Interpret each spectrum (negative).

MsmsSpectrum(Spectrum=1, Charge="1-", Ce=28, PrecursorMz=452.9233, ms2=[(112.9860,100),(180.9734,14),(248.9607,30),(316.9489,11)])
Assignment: Likely inorganic or metal-containing ion. (p = 0.80). Observed at 1.3 min.

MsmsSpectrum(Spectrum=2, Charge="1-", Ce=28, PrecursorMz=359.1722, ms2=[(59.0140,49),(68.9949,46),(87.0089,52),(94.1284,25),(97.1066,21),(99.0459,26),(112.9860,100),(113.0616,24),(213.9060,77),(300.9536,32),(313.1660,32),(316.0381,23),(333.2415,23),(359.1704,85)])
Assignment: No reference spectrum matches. No confident formula. Losses from the precursor: CH2O2 to 313.1660. Small ions: 99.0459 C5H7O2-, 87.0089 C3H3O3-, 59.0140 C2H3O2-. The spectrum may be mixed. Observed at 1.1 min.

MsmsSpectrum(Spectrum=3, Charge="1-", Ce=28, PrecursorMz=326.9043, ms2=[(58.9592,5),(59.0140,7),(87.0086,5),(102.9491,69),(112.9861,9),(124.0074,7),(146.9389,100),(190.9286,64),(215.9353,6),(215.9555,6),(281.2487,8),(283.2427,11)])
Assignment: Likely inorganic or metal-containing ion. (p = 0.80) The spectrum may be mixed. Observed at 1.3 min.

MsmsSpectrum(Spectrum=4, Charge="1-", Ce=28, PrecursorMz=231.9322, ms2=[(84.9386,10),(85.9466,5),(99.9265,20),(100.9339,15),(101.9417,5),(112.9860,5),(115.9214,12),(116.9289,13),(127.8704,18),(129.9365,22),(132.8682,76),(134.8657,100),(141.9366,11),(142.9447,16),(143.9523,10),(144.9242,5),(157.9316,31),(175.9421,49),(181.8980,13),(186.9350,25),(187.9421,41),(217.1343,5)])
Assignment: Likely inorganic or metal-containing ion. (p = 0.80). Observed at 0.9 min.

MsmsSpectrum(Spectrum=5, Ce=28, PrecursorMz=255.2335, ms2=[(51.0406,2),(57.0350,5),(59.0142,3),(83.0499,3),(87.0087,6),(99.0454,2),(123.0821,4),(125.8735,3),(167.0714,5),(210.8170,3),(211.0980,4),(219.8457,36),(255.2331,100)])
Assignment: Composition C16H31O2-; not identified further. The spectrum may be mixed. Observed at 1.2 min.

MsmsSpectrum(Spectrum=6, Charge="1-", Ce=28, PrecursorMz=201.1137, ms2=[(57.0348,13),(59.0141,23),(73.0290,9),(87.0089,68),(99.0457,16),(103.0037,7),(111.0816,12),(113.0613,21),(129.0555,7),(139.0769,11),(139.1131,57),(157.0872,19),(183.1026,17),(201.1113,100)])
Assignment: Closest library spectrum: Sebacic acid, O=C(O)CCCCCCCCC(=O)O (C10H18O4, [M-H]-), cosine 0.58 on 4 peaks; too weak to name it. Tentative formulas, best first: C10H17O4-, score 0.97. Assuming C10H17O4-: main product ions: 183.1026 C10H15O3-, 157.0872 C8H13O3-, 139.1131 C9H15O-, 139.0769 C8H11O2-, 129.0555 C6H9O3-, 113.0613 C6H9O2-, 111.0816 C7H11O-, 103.0037 C3H3O4-, 99.0457 C5H7O2-, 87.0089 C3H3O3-, 73.0290 C3H5O2-, 59.0141 C2H3O2-, 57.0348 C3H5O-. The spectrum may be mixed. Observed at 1.1 min.

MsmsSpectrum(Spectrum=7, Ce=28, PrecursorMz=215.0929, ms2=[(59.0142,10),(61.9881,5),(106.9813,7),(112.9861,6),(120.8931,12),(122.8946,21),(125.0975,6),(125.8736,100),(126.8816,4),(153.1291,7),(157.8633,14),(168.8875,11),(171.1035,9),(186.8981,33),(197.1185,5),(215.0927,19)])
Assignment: Best ion formula, uncertain: C10H15O5-. This spectrum alone may not be enough to confirm it. The spectrum may be mixed. Observed at 0.9 min.

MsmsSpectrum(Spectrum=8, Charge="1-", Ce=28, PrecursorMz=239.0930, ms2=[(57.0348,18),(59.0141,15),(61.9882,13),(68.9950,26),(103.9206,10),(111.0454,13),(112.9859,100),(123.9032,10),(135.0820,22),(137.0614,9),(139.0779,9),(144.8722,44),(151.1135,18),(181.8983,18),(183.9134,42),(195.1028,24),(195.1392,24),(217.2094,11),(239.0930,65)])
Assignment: Composition C12H15O5-; not identified further. Another ion of the same compound would help confirm this. Some main peaks are unassigned, so the spectrum may be mixed. The spectrum may be mixed. Observed at 1.1 min.

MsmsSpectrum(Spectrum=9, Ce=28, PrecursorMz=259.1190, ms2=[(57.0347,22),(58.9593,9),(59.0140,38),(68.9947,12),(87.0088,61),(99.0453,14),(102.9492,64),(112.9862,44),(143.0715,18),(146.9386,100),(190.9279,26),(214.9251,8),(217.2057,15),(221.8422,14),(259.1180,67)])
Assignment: Best ion formula, uncertain: C12H19O6-. This spectrum alone may not be enough to confirm it. The spectrum may be mixed. Observed at 1.1 min.

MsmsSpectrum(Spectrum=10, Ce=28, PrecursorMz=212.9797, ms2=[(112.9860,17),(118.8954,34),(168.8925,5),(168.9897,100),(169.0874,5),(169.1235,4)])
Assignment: Likely PFBA, O=C(O)C(F)(F)C(F)(F)C(F)(F)F (C4HF7O2, [M-H]-). Class: Alkyl halides. (p = 0.81). Observed at 0.9 min.
Fragment ions: 112.9860 C2F3O2-; 168.9897 C3F7-
Ranked candidates for C4HF7O2 [M-H]-: 81% PFBA, O=C(O)C(F)(F)C(F)(F)C(F)(F)F; 8% 2,3,3,3-tetrafluoro-2-(trifluoromethyl)propanoic acid, O=C(O)C(F)(C(F)(F)F)C(F)(F)F; 11% other

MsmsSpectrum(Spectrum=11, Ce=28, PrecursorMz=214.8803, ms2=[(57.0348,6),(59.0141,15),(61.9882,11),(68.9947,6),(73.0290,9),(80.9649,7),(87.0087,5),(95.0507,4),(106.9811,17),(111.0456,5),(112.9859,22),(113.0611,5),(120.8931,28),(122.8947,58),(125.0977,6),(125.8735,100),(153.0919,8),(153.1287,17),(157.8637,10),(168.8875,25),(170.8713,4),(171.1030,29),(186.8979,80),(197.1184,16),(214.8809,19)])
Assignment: Likely inorganic or metal-containing ion. A better scan would help confirm this. (p = 0.78) The spectrum may be mixed. Observed at 0.8 min.

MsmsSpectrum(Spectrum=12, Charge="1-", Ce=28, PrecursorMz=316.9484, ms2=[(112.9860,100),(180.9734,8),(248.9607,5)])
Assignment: Reads as salt cluster ion (C5HO6F6Na2-). (p = 0.95). Observed at 1.3 min.

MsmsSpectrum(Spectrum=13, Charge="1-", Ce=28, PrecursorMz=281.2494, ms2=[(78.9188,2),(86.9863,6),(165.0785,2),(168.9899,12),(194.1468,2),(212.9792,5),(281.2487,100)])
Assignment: Best ion formula, uncertain: C18H33O2-. Observed at 1.3 min.

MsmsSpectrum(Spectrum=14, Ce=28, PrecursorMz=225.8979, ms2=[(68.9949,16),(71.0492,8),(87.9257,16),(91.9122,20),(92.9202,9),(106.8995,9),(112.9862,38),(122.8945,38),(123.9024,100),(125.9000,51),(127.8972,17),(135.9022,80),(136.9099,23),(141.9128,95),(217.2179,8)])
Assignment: Likely inorganic or metal-containing ion. (p = 0.80). Observed at 0.9 min.

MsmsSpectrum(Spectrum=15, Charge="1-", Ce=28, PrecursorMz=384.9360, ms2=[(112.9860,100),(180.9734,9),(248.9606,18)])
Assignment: Reads as salt cluster ion (C6O6F9Na2-). (p = 0.96). Observed at 1.3 min.

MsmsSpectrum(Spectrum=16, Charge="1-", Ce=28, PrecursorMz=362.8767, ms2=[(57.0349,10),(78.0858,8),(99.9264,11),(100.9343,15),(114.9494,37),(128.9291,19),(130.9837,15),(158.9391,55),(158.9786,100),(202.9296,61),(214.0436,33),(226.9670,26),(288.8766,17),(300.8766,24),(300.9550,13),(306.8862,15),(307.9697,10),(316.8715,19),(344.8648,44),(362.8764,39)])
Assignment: Likely inorganic or metal-containing ion. (p = 0.65). Observed at 1.3 min.

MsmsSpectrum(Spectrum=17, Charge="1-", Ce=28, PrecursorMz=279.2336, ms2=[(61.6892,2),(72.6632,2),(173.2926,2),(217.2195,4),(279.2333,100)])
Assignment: Best ion formula, uncertain: C18H31O2-. Another ion of the same compound would help confirm this. Observed at 1.1 min.

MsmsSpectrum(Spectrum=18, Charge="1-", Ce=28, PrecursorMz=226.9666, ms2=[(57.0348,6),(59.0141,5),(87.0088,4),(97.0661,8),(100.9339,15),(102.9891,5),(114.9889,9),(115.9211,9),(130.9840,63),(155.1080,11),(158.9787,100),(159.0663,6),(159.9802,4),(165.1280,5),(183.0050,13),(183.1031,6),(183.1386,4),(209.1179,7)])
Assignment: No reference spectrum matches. No confident formula. The spectrum may be mixed. Observed at 1.3 min.

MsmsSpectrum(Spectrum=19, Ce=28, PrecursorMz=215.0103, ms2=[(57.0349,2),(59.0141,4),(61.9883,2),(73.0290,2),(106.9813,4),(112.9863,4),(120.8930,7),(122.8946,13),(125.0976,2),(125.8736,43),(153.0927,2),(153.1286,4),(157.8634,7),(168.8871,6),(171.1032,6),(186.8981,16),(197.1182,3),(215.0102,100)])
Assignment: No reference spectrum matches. No confident formula. Small ions: 59.0141 C2H3O2-. The spectrum may be mixed. Observed at 0.9 min.

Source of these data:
Sample origin: Mus musculus
Acquired on: Thermo Q Exactive HF hybrid Orbitrap
Study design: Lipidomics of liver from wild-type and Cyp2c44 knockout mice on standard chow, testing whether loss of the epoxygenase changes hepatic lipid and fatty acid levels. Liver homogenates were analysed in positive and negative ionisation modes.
Material: liver
Medium: standard chow diet
Title: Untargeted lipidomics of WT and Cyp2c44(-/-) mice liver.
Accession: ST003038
